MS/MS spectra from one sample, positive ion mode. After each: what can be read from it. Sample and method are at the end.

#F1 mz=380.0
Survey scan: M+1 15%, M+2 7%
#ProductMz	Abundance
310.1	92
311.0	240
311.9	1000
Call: Reads as inorganic or metal-containing ion. This scan alone may not settle the call. Observed at 28.9 min. CE 35.

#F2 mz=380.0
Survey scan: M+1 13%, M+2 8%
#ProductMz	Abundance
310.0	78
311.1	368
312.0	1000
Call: Reads as inorganic or metal-containing ion. This scan alone may not settle the call. Observed at 28.9 min. CE 35.

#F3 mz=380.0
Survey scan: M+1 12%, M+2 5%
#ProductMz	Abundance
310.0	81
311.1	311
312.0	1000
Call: Reads as inorganic or metal-containing ion. This scan alone may not settle the call. Observed at 29.4 min. CE 35.

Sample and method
Study organism: Spinacia oleracea
Instrument: LTQ-FT (Thermo Fisher Scientific)
Sample: organism: Spinacia oleracea; treatment: UV cut film; cultivar: Nihon; tissue: leaf
